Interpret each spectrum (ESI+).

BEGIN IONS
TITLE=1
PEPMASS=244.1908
69.0700 12 C5H9+ loss of C8H17NO3
81.0699 9 C6H9+ loss of C7H17NO3
83.0855 13 C6H11+ loss of C7H15NO3
90.0551 25
95.0856 40 C7H11+ loss of C6H15NO3
99.0805 11 C6H11O+ loss of C7H15NO2
107.0855 15 C8H11+ loss of C5H15NO3
109.1012 35 C8H13+ loss of C5H13NO3
121.1011 28 C9H13+ loss of C4H13NO3
123.1170 27 C9H15+ loss of C4H11NO3
124.1202 9
127.1117 10 C8H15O+ loss of C5H11NO2
135.1171 36 C10H15+ loss of C3H11NO3
139.0755 28
149.1327 46 C11H17+ loss of C2H9NO3
151.1484 58 C11H19+ loss of C2H7NO3
153.1276 12 C10H17O+ loss of C3H9NO2
167.1431 18 C11H19O+ loss of C2H7NO2
177.1272 9 C12H17O+ loss of CH9NO2
180.1097 10
184.1417 10
191.1434 9 C13H19O+ loss of 2 H2O + NH3
191.1795 100
195.1380 31 C12H19O2+ loss of CH7NO
209.1539 24 C13H21O2+ loss of H2O + NH3
212.1645 16 C12H22NO2+ loss of CH4O
227.1642 32 C13H23O3+ loss of NH3
227.2006 92
END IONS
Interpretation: Ion formula probably C13H26NO3+. (p = 0.88). RT = 19.2 min

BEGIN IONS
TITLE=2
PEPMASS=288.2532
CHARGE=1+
57.0701 10 C4H9+
69.0700 10 C5H9+
83.0855 17 C6H11+
93.0698 12 C7H9+ loss of C9H25NO3
95.0856 62 C7H11+ loss of C9H23NO3
97.0649 19 C6H9O+ loss of C10H25NO2
107.0855 25 C8H11+ loss of C8H23NO3
109.1012 47 C8H13+ loss of C8H21NO3
115.0393 11 C5H7O3+ loss of C11H27N
121.1012 25 C9H13+ loss of C7H21NO3
125.0961 11 C8H13O+ loss of C8H21NO2
135.1169 100 C10H15+ loss of C6H19NO3
149.1325 13 C11H17+ loss of C5H17NO3
151.1483 12 C11H19+ loss of C5H15NO3
153.1275 67 C10H17O+ loss of C6H17NO2
168.1462 14
175.1482 21 C13H19+ loss of C3H15NO3
191.1796 47 C14H23+ loss of C2H11NO3
193.1588 41 C13H21O+ loss of C3H13NO2
203.1437 11
209.1901 23 C14H25O+ loss of C2H9NO2
221.1537 68
224.1364 14
239.1644 32
242.1470 32
253.1798 17
257.1749 37
271.1903 20
END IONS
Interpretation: Likely formula C16H30O3 ([M+NH4]+, ion C16H34NO3+). (p = 0.86). RT = 19.1 min

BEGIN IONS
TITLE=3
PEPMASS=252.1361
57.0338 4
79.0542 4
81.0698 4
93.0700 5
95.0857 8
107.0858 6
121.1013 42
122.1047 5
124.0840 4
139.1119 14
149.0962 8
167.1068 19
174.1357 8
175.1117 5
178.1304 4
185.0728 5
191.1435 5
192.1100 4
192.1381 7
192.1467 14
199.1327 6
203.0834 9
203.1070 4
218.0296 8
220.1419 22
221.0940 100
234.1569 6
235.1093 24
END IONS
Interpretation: Losses from the precursor: NH3 to 235.1093, CH5N to 221.0940. Fragments with one fitting formula: 167.1068 C10H15O2+, 149.0962 C10H13O+, 139.1119 C9H15O+, 121.1013 C9H13+, 107.0858 C8H11+, 95.0857 C7H11+, 93.0700 C7H9+. Candidate ion formulas, none certain: C10H23NO4P+ (score 0.32, explains 66%). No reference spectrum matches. RT = 19.1 min

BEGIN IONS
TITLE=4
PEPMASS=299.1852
57.0702 34 C4H9+
83.0856 20 C6H11+
95.0857 23 C7H11+
101.0962 34 C6H13O+ loss of C10H14O4
109.1014 23 C8H13+ loss of C8H14O5
121.1013 19 C9H13+ loss of C7H14O5
133.1014 21 C10H13+ loss of C6H14O5
147.1168 25 C11H15+ loss of C5H12O5
157.1015 18 C12H13+ loss of C4H14O5
161.1325 22 C12H17+ loss of C4H10O5
171.1170 19 C13H15+ loss of C3H12O5
189.1271 34 C13H17O+ loss of C3H10O4
199.0731 88
207.1382 49 C13H19O2+ loss of C3H8O3
217.1226 28 C14H17O2+ loss of C2H10O3
221.1537 25 C14H21O2+ loss of C2H6O3
225.0911 22
225.1274 18
235.1329 24 C14H19O3+ loss of C2H8O2
235.1695 19 C15H23O2+ loss of CH2O2 + H2O
239.1071 22
239.1432 22
249.1488 100 C15H21O3+ loss of CH6O2
249.1850 27
263.2008 18
267.1592 28 C15H23O4+ loss of CH4O
281.1542 21
281.1745 49 C16H25O4+ loss of H2O
END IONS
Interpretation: Likely formula C16H26O5 ([M+H]+, ion C16H27O5+). (p = 0.85). RT = 19.2 min

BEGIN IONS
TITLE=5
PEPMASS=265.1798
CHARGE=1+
95.0492 13 C6H7O+ loss of C10H18O2
119.0856 14 C9H11+ loss of C7H14O3
121.0650 9 C8H9O+ loss of C8H16O2
121.1011 8 C9H13+ loss of C7H12O3
123.0804 6 C8H11O+ loss of C8H14O2
127.0755 7 C7H11O2+ loss of C9H14O
133.1010 7 C10H13+ loss of C6H12O3
135.0805 9 C9H11O+ loss of C7H14O2
137.0962 13 C9H13O+ loss of C7H12O2
145.1013 9 C11H13+ loss of C5H12O3
149.0598 14 C9H9O2+ loss of C7H16O
149.0962 10 C10H13O+ loss of C6H12O2
165.0911 11 C10H13O2+ loss of C6H12O
173.0960 9
173.1325 14 C13H17+ loss of C3H8O3
177.0910 9 C11H13O2+ loss of C5H12O
187.1484 9 C14H19+ loss of C2H6O3
191.1068 10 C12H15O2+ loss of C4H10O
191.1431 8 C13H19O+ loss of C3H6O2
205.0647 9
205.1224 31 C13H17O2+ loss of C3H8O
205.1588 19 C14H21O+ loss of C2H4O2
215.1432 15 C15H19O+ loss of CH6O2
219.1746 13 C15H23O+ loss of CH2O2
233.1174 46
233.1536 76 C15H21O2+ loss of CH4O
247.1694 16 C16H23O2+ loss of H2O
265.1799 100 C16H25O3+ (precursor)
END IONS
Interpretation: Likely formula C16H24O3 ([M+H]+, ion C16H25O3+). (p = 0.85). RT = 19.1 min

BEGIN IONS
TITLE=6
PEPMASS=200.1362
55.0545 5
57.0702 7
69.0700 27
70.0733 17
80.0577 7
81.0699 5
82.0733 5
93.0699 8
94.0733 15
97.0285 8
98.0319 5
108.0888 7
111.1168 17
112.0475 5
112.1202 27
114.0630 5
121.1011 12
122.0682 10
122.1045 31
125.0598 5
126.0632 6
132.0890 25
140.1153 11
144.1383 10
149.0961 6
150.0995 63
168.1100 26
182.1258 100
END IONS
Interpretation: The ion is C11H19O3+. What was isolated is the M+1 isotope of that ion. RT = 19.2 min

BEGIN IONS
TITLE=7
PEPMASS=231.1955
55.0545 3
69.0700 36 C5H9+ loss of C8H18O3
81.0699 5 C6H9+ loss of C7H18O3
83.0855 5 C6H11+ loss of C7H16O3
95.0856 5 C7H11+ loss of C6H16O3
97.0648 4
97.1013 8 C7H13+ loss of C6H14O3
107.0856 6 C8H11+ loss of C5H16O3
111.1169 81 C8H15+ loss of C5H12O3
121.1012 13 C9H13+ loss of C4H14O3
135.1170 4
139.1118 100
149.0963 4
153.1275 5 C10H17O+ loss of C3H10O2
157.1012 2
157.1223 3
163.1482 14 C12H19+ loss of CH8O3
167.1068 3
171.1169 6
171.1380 97 C10H19O2+ loss of C3H8O
175.0753 2
181.1224 4
181.1588 9 C12H21O+ loss of CH6O2
185.1174 8
185.1320 4
199.1328 5
213.1852 3
217.1436 27
END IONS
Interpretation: Likely formula C13H26O3 ([M+H]+, ion C13H27O3+). (p = 0.97). RT = 19.1 min

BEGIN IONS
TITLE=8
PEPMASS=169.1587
55.0545 10 C4H7+ loss of C7H14O
67.0544 20 C5H7+ loss of C6H14O
69.0700 44 C5H9+ loss of C6H12O
71.0492 12 C4H7O+ loss of C7H14
73.0648 6 C4H9O+ loss of C7H12
81.0699 40 C6H9+ loss of C5H12O
83.0492 4
83.0856 10 C6H11+ loss of C5H10O
85.0285 13
85.0648 7 C5H9O+ loss of C6H12
85.1012 11 C6H13+ loss of C5H8O
91.0542 8
93.0700 12
95.0856 35 C7H11+ loss of C4H10O
105.0700 17
107.0856 39 C8H11+ loss of C3H10O
109.0649 16
109.1012 100 C8H13+ loss of C3H8O
111.1169 19 C8H15+ loss of C3H6O
113.0597 5
113.0961 9 C7H13O+ loss of C4H8
123.1168 20 C9H15+ loss of C2H6O
127.0755 4
133.1013 41
141.1275 9 C9H17O+ loss of C2H4
151.1118 19
151.1482 54 C11H19+ loss of H2O
169.1585 4 C11H21O+ (precursor)
END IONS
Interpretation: Likely formula C11H20O ([M+H]+, ion C11H21O+). (p = 0.88). RT = 19.2 min.
Structure candidates for C11H20O [M+H]+, most likely first: 4,8-Dimethylnona-3,7-dien-2-ol, CC(C)=CCCC(C)=CC(C)O (5%); 5,7-dimethylnon-5-en-2-one, CCC(C)C=C(C)CCC(C)=O (5%); 6,8-dimethylnon-5-en-2-one, CC(=O)CCC=C(C)CC(C)C (5%); 5-methyldec-5-en-2-one, CCCCC=C(C)CCC(C)=O (5%); not listed (80%)

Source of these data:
Listed for the study as a whole: Synechococcus, environmental samples
Mass spectrometer: Q Exactive HF
Study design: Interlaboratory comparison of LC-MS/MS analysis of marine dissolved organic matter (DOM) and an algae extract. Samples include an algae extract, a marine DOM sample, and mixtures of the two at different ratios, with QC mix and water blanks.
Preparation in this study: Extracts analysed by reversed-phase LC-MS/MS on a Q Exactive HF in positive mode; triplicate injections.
Method: positive mode LC-MS/MS, Q Exactive HF
Title: DOM Interlab-LCMS 2021 - Lab24
